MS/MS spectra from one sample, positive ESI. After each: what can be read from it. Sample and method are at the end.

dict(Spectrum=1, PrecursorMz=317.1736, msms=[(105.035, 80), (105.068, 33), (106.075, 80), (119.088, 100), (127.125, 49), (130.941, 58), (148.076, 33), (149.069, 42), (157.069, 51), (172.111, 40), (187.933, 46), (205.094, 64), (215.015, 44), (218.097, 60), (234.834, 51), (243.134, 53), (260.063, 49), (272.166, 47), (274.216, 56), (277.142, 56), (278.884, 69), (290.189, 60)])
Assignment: Best ion formula, uncertain: C19H25O4+. A better scan would help confirm this. Some main peaks are unassigned, so the spectrum may be mixed. Retention time: 465 s. CE 15.

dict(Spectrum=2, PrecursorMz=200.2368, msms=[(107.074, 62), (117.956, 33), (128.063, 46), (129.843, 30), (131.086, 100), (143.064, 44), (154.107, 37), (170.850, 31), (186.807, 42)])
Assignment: Best ion formula, uncertain: C13H30N+. Some main peaks are unassigned, so the spectrum may be mixed. Retention time: 451 s. CE 15.

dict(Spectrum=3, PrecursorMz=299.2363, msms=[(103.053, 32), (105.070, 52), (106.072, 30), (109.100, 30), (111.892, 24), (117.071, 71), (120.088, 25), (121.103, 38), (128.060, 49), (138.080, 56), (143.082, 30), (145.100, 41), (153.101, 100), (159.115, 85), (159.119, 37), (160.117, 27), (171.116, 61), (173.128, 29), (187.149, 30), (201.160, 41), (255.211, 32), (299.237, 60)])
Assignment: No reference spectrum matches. Formula: undetermined. Fragments with one fitting formula: 117.071 C9H9+. Retention time: 431 s. CE 15.

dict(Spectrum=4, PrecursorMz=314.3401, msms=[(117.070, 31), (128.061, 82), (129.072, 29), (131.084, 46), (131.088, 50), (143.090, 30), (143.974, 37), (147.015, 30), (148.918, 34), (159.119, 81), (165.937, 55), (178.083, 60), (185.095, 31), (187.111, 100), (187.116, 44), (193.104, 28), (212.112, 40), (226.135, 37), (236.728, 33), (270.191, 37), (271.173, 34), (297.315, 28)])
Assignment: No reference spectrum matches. Formula: undetermined. Precursor loses NH3 to 297.315. Retention time: 504 s. CE 15.

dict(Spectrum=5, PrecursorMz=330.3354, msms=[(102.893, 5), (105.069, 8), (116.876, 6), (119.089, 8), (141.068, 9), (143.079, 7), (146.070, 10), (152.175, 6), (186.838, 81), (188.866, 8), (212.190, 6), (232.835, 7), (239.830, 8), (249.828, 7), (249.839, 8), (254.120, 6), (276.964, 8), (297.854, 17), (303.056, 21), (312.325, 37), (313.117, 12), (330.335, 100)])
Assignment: Best ion formula, uncertain: C20H44NO2+. A better scan would help confirm this. Retention time: 496 s. CE 15.

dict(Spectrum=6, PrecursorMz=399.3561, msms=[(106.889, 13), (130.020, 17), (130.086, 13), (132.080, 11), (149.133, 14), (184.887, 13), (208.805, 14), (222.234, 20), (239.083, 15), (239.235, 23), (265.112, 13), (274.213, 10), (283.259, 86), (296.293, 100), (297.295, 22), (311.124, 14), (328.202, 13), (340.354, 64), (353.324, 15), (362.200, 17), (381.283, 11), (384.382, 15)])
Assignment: Ion formula C23H47N2O3+; adduct and structure open. A better scan would help confirm this. Retention time: 516 s. CE 15.

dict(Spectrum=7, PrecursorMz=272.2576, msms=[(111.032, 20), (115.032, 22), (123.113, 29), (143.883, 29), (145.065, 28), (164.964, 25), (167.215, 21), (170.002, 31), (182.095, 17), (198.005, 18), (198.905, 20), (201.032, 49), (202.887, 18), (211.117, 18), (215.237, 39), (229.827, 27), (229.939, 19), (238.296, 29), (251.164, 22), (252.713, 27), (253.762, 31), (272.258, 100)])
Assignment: Best ion formula, uncertain: C16H34NO2+. A better scan would help confirm this. Some main peaks are unassigned, so the spectrum may be mixed. Retention time: 459 s. CE 15.

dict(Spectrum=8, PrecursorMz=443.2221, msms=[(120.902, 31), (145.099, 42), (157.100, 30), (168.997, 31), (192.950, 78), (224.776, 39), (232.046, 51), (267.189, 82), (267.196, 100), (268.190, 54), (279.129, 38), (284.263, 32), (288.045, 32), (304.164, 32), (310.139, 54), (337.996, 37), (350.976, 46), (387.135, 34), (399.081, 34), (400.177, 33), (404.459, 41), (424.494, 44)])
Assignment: Best ion formula, uncertain: C20H36NaO9+. A better scan would help confirm this. Some main peaks are unassigned, so the spectrum may be mixed. Retention time: 443 s. CE 15.

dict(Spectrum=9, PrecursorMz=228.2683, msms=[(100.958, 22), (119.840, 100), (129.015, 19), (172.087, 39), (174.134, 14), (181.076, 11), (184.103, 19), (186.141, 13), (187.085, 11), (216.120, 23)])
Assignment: Best ion formula, uncertain: C15H34N+. Some main peaks are unassigned, so the spectrum may be mixed. Retention time: 472 s. CE 15.

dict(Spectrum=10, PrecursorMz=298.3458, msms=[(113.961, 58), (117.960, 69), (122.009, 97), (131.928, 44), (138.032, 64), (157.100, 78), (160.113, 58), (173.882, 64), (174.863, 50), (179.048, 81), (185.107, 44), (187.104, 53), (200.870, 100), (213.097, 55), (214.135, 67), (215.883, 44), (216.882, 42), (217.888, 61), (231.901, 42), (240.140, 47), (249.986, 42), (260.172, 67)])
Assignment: Best ion formula, uncertain: C20H44N+. A better scan would help confirm this. Some main peaks are unassigned, so the spectrum may be mixed. Retention time: 497 s. CE 15.

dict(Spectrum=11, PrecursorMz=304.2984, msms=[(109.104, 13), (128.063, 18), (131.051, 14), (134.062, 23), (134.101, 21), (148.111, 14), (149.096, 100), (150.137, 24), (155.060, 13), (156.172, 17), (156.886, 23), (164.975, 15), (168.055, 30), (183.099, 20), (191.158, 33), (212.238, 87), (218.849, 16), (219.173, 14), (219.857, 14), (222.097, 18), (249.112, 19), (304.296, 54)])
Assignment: Best ion formula, uncertain: C21H38N+. A better scan would help confirm this. Some main peaks are unassigned, so the spectrum may be mixed. Retention time: 483 s. CE 15.

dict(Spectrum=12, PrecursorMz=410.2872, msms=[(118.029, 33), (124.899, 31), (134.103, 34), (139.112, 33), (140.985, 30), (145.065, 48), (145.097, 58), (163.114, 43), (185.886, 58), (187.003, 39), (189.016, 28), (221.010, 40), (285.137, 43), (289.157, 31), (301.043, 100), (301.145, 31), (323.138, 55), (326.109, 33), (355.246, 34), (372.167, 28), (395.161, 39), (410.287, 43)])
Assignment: Best ion formula, uncertain: C23H40NO5+. A better scan would help confirm this. Some main peaks are unassigned, so the spectrum may be mixed. Retention time: 453 s. CE 15.

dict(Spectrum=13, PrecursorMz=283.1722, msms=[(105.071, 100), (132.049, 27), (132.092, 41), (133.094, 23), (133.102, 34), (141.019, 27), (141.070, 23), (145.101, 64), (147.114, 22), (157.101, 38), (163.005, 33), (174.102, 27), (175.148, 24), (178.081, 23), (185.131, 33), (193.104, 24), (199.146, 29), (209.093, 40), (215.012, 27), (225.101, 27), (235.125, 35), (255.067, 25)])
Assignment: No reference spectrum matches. Formula: undetermined. Fragments with one fitting formula: 133.102 C10H13+, 105.071 C8H9+. Retention time: 437 s. CE 15.

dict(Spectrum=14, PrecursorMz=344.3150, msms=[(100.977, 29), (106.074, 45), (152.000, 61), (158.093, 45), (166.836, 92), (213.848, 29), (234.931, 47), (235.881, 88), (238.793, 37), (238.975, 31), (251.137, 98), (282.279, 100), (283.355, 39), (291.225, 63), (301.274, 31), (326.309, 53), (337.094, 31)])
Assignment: Ion formula C20H42NO3+; adduct and structure open. Some main peaks are unassigned, so the spectrum may be mixed. Retention time: 488 s. CE 15.

dict(Spectrum=15, PrecursorMz=467.1495, msms=[(273.108, 3), (291.119, 100, "C14H20NaO5+ loss of C6H8O6"), (292.123, 17), (467.151, 3, "C20H28NaO11+ precursor")])
Assignment: Best ion formula, uncertain: C20H28NaO11+. Confidence 0.63. Retention time: 423 s. CE 15.

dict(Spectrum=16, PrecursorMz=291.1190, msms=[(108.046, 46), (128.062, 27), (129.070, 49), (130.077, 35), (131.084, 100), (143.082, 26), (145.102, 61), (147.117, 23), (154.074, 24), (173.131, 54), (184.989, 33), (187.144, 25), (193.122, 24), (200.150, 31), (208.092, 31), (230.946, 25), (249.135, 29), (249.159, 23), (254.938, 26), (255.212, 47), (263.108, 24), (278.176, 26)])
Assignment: Best ion formula, uncertain: C14H20NaO5+. May be an in-source fragment. Some main peaks are unassigned, so the spectrum may be mixed. Retention time: 424 s. CE 15.

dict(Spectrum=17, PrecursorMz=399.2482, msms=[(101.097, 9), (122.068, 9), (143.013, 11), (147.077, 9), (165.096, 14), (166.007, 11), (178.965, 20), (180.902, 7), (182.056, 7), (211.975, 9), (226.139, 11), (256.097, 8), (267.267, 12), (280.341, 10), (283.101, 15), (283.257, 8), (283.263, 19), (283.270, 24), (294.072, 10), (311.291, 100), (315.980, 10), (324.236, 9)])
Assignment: Best ion formula, uncertain: C18H40O7P+. This ion alone may not settle the call. Some main peaks are unassigned, so the spectrum may be mixed. Retention time: 528 s. CE 15.

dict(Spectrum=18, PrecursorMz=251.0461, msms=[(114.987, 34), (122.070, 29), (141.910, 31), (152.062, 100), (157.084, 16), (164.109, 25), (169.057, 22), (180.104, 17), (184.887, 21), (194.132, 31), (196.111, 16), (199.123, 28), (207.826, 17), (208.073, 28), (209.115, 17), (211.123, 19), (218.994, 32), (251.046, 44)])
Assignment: Best ion formula, uncertain: C12H12O4P+. A better scan would help confirm this. Some main peaks are unassigned, so the spectrum may be mixed. Retention time: 563 s. CE 15.

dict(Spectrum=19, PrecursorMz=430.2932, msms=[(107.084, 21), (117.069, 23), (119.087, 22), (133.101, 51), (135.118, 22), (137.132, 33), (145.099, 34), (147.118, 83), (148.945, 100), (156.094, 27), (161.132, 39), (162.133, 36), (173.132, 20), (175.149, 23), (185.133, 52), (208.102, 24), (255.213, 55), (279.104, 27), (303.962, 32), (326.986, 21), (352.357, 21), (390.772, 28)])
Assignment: Best ion formula, uncertain: C26H40NO4+. A better scan would help confirm this. Some main peaks are unassigned, so the spectrum may be mixed. Retention time: 440 s. CE 15.

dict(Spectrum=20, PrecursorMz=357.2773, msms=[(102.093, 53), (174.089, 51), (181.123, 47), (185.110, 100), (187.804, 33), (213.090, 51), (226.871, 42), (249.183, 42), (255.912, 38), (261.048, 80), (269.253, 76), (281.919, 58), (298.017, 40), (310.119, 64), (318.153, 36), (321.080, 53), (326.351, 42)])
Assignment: Ion formula C24H37O2+; adduct and structure open. A better scan would help confirm this. Some main peaks are unassigned, so the spectrum may be mixed. The spectrum may be mixed. Retention time: 493 s. CE 15.

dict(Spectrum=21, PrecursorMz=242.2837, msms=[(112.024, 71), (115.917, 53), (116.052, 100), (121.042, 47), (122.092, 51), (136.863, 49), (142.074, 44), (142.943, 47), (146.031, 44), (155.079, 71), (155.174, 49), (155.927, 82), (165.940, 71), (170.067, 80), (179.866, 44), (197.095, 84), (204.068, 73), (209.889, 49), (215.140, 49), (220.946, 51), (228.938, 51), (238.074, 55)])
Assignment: Best ion formula, uncertain: C16H36N+. Some main peaks are unassigned, so the spectrum may be mixed. Retention time: 471 s. CE 15.

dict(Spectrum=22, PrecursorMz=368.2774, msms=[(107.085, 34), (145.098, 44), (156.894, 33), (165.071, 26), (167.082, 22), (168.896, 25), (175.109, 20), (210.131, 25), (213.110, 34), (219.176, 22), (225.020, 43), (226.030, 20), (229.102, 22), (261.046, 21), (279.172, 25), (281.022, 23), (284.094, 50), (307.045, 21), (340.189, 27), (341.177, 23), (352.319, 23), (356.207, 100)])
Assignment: Best ion formula, uncertain: C21H38NO4+. A better scan would help confirm this. Some main peaks are unassigned, so the spectrum may be mixed. Retention time: 456 s. CE 15.

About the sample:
Instrument: Waters SYNAPT G2-S
